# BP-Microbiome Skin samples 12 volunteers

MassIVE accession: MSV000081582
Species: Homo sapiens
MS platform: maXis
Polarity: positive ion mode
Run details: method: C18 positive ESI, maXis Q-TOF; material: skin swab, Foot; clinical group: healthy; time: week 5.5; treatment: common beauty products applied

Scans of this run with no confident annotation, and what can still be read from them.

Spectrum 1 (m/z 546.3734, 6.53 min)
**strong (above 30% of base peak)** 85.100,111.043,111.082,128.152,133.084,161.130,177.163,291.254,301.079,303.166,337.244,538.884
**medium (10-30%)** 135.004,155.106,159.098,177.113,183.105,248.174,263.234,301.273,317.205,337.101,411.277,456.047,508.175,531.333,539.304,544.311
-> Low-mass fragments fit 85.100 C6H13+.

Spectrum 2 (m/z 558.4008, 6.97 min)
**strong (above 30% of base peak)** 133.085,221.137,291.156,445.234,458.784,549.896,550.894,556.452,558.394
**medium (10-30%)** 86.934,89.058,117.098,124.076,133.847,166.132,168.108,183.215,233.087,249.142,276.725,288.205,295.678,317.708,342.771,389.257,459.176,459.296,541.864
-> Low-mass fragments fit 89.058 C4H9O2+. Possible markers: 89.058 (polyethylene glycol unit).

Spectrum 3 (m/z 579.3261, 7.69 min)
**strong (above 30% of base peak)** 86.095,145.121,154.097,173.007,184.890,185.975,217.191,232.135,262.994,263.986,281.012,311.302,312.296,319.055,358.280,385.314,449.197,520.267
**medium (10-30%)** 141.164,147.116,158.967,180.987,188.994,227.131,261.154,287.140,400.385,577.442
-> Low-mass fragments fit 141.164 C10H21+, 86.095 C5H12N+. Possible markers: 86.095 (leucine or isoleucine immonium).
